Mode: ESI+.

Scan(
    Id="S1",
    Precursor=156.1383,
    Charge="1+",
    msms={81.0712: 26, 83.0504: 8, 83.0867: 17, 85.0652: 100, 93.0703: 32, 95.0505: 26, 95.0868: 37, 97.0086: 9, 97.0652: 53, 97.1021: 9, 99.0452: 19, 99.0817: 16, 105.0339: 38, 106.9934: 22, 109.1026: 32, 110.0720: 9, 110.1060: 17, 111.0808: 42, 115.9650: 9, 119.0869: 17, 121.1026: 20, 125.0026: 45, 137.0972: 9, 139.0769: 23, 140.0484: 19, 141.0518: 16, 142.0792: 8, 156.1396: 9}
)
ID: The ion is C9H18NO+. Observed at 2.9 min.

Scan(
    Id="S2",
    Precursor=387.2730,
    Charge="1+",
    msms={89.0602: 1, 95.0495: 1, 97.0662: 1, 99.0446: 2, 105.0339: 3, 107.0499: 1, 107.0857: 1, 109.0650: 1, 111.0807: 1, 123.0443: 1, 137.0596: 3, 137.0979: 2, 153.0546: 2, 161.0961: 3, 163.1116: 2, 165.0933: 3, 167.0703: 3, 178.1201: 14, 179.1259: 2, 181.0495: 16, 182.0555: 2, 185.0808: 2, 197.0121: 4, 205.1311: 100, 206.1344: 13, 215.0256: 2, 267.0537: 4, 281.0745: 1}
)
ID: The ion is C20H36N4NaO2+. A better scan would help confirm this. Estimated probability 0.95. Observed at 3.0 min.
Fragment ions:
m/z 205.1311 C10H18N2NaO+
m/z 178.1201 C9H17NNaO+

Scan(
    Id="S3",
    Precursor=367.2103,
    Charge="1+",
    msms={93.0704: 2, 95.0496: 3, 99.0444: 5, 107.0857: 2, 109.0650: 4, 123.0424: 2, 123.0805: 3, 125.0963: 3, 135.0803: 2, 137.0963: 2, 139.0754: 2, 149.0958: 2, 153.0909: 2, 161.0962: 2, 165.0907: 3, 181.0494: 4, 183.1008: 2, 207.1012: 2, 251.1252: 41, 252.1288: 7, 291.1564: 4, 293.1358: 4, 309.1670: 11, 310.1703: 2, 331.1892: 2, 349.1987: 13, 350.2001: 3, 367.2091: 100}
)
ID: Reads as magnesium adduct ion (MgC16H36O5Cl+). Estimated probability 0.67. Observed at 3.0 min.

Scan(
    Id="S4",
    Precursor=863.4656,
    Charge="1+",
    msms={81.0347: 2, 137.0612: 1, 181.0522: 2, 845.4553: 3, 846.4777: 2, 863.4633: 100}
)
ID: Best ion formula, uncertain: C37H76KO19+. Another ion of the same compound would help confirm this. Observed at 3.0 min.

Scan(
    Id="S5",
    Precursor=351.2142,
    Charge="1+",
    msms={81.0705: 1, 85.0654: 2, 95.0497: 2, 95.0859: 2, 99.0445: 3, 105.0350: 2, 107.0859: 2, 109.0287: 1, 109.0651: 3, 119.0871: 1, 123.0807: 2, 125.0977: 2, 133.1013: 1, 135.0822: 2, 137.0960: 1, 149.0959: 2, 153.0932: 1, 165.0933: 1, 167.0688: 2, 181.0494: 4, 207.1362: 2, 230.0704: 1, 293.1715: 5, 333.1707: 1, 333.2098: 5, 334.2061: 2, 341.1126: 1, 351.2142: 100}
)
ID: The ion is C18H32NaO5+. A better scan would help confirm this. Observed at 3.0 min.

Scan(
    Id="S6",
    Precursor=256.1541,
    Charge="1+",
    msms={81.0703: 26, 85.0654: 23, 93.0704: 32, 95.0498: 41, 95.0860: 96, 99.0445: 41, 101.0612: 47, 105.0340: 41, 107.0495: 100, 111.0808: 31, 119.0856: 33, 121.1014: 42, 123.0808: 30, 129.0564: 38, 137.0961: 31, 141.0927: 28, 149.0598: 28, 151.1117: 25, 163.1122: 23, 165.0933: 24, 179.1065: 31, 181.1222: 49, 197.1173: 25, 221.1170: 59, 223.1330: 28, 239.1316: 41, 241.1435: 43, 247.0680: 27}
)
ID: Likely formula C13H18O4 ([M+NH4]+, ion C13H22NO4+). Estimated probability 0.81. Observed at 3.0 min.
Fragment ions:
m/z 221.1170 C13H17O3+
m/z 197.1173 C11H17O3+
m/z 181.1222 C11H17O2+
m/z 179.1065 C11H15O2+
m/z 163.1122 C11H15O+
m/z 151.1117 C10H15O+
m/z 137.0961 C9H13O+
m/z 123.0808 C8H11O+
m/z 121.1014 C9H13+
m/z 119.0856 C9H11+
m/z 111.0808 C7H11O+
m/z 107.0495 C7H7O+
m/z 105.0340 C7H5O+
m/z 99.0445 C5H7O2+
m/z 95.0860 C7H11+
m/z 95.0498 C6H7O+
m/z 93.0704 C7H9+
m/z 85.0654 C5H9O+
m/z 81.0703 C6H9+

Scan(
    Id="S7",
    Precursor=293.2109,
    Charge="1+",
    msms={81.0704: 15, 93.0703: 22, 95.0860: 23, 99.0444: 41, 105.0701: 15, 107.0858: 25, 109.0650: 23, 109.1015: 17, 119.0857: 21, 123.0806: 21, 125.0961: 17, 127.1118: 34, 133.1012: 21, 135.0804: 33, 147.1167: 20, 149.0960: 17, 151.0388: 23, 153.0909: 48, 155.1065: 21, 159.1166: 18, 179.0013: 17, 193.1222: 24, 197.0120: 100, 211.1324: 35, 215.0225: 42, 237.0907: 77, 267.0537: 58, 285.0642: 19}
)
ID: Likely formula C18H28O3 ([M+H]+, ion C18H29O3+). Estimated probability 0.92. Observed at 3.0 min.
Fragment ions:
m/z 211.1324 C12H19O3+
m/z 193.1222 C12H17O2+
m/z 159.1166 C12H15+
m/z 155.1065 C9H15O2+
m/z 153.0909 C9H13O2+
m/z 151.0388 C8H7O3+
m/z 149.0960 C10H13O+
m/z 147.1167 C11H15+
m/z 135.0804 C9H11O+
m/z 133.1012 C10H13+
m/z 127.1118 C8H15O+
m/z 125.0961 C8H13O+
m/z 123.0806 C8H11O+
m/z 119.0857 C9H11+
m/z 109.1015 C8H13+
m/z 109.0650 C7H9O+
m/z 107.0858 C8H11+
m/z 105.0701 C8H9+
m/z 99.0444 C5H7O2+
m/z 95.0860 C7H11+
m/z 93.0703 C7H9+
m/z 81.0704 C6H9+

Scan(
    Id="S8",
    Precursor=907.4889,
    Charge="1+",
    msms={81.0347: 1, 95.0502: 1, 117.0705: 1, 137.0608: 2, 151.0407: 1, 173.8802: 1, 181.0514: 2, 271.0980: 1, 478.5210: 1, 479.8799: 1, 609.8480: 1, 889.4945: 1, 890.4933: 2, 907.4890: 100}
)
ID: Best ion formula, uncertain: C39H80KO20+. Another ion of the same compound would help confirm this. Observed at 3.0 min.

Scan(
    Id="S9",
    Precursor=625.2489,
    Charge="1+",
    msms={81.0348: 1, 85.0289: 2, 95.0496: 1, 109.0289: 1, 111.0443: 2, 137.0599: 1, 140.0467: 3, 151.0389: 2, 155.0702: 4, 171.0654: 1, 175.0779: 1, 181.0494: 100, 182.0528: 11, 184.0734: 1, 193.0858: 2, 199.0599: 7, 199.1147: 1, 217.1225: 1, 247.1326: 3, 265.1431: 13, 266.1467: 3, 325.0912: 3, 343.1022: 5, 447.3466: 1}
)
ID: Tentatively COc1cc(C(=O)OCC2OC(OC3CC4(C)COC(C)(C3)C4(O)C=CC(C)=CC(=O)O)C(O)C(O)C2O)cc(OC)c1O or a related isomer (C30H40O14, [M+H]+). Likely class: Tannins. Estimated probability 0.64. Observed at 3.0 min.
Structure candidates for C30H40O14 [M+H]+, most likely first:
COc1cc(C(=O)OCC2OC(OC3CC4(C)COC(C)(C3)C4(O)C=CC(C)=CC(=O)O)C(O)C(O)C2O)cc(OC)c1O, p=0.64
other, p=0.36
Fragment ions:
m/z 343.1022 C15H19O9+
m/z 265.1431 C15H21O4+
m/z 199.0599 C9H11O5+
m/z 181.0494 C9H9O4+
m/z 155.0702 C8H11O3+

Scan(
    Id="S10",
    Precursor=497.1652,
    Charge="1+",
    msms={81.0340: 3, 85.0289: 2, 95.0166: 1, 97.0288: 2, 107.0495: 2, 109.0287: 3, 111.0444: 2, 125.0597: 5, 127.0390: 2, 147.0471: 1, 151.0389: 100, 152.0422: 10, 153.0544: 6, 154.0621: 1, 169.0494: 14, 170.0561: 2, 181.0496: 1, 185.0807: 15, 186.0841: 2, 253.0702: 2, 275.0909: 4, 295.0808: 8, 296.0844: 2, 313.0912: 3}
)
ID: Tentatively COc1cc(C(=O)OCC2OC(Oc3cc(OC)c(OC)c(OC)c3)C(O)C(O)C2O)ccc1O or a related isomer (C23H28O12, [M+H]+). Likely class: Tannins. Estimated probability 0.53. Observed at 3.0 min.
Structure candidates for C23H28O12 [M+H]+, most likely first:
COc1cc(C(=O)OCC2OC(Oc3cc(OC)c(OC)c(OC)c3)C(O)C(O)C2O)ccc1O, p=0.53
other, p=0.47
Fragment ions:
m/z 295.0808 C14H15O7+
m/z 185.0807 C9H13O4+
m/z 169.0494 C8H9O4+
m/z 153.0544 C8H9O3+
m/z 151.0389 C8H7O3+
m/z 125.0597 C7H9O2+

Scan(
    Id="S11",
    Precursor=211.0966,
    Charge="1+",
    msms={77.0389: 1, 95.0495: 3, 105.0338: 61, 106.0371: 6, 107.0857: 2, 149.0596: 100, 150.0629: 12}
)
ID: Likely 2-(2-Hydroxyethoxy)ethyl benzoate, O=C(OCCOCCO)c1ccccc1 (C11H14O4, [M+H]+). Likely class: Benzene and substituted derivatives. Estimated probability 0.76. Observed at 3.0 min.
Structure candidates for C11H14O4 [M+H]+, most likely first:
2-(2-Hydroxyethoxy)ethyl benzoate, O=C(OCCOCCO)c1ccccc1, p=0.76
other, p=0.24
Fragment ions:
m/z 149.0596 C9H9O2+
m/z 105.0338 C7H5O+ benzoyl

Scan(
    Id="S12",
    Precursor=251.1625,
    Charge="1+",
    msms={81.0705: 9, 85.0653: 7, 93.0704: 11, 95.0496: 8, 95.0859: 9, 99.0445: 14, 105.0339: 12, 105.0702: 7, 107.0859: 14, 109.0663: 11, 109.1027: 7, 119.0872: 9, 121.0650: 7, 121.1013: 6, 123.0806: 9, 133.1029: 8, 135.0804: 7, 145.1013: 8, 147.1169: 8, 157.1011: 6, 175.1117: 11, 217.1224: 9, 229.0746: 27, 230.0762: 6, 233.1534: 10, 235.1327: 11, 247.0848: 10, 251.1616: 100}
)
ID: Best ion formula, uncertain: C13H24NaO3+. Observed at 3.0 min.

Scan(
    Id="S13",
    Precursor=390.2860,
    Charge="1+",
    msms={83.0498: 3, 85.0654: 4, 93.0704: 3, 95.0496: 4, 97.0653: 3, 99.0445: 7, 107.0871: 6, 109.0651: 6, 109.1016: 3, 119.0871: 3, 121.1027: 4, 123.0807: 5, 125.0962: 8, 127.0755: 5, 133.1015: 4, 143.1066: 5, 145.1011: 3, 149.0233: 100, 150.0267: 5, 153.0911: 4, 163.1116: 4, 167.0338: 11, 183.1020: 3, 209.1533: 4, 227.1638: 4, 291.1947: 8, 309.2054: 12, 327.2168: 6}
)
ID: Fragments with one fitting formula: 125.0962 C8H13O+, 109.0651 C7H9O+, 99.0445 C5H7O2+. No formula scored well. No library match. Observed at 3.0 min.

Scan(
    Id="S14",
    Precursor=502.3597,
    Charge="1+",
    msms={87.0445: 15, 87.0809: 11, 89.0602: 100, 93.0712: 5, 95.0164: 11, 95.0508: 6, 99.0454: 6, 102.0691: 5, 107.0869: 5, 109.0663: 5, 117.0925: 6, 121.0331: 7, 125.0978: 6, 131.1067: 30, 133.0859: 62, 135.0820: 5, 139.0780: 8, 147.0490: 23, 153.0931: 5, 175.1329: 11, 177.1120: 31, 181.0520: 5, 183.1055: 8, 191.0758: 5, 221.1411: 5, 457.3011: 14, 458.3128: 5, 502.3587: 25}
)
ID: Best ion formula, uncertain: C23H52NO10+. A better scan would help confirm this. Estimated probability 0.52. Observed at 3.0 min.
Fragment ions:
m/z 502.3587 C23H52NO10+ (precursor)
m/z 457.3011 C21H45O10+
m/z 177.1120 C8H17O4+
m/z 175.1329 C9H19O3+
m/z 133.0859 C6H13O3+
m/z 131.1067 C7H15O2+
m/z 89.0602 C4H9O2+
m/z 87.0809 C5H11O+
m/z 87.0445 C4H7O2+

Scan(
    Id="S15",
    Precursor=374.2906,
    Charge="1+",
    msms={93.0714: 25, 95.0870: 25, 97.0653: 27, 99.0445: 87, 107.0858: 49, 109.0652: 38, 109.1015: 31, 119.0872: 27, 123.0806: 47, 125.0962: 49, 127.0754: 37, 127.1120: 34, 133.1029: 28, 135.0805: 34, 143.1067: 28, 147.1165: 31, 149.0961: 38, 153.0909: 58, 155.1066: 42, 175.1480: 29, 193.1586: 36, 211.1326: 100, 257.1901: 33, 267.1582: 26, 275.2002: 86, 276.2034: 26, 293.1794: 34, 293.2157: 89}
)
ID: Best ion formula, uncertain: C20H40NO5+. The call may need more than this one scan. Estimated probability 0.53. Observed at 3.0 min.
Fragment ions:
m/z 275.2002 C18H27O2+
m/z 257.1901 C18H25O+
m/z 193.1586 C13H21O+
m/z 175.1480 C13H19+
m/z 155.1066 C9H15O2+
m/z 153.0909 C9H13O2+
m/z 149.0961 C10H13O+
m/z 147.1165 C11H15+
m/z 143.1067 C8H15O2+
m/z 135.0805 C9H11O+
m/z 127.1120 C8H15O+
m/z 127.0754 C7H11O2+
m/z 125.0962 C8H13O+
m/z 123.0806 C8H11O+
m/z 109.1015 C8H13+
m/z 109.0652 C7H9O+
m/z 107.0858 C8H11+
m/z 99.0445 C5H7O2+
m/z 97.0653 C6H9O+

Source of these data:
Listed for the study as a whole: Homo sapiens, environmental samples
MS platform: Orbitrap (Q-Exactive)
Study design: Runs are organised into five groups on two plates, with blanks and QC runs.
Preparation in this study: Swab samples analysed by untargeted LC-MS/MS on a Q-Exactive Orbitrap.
Material: swab
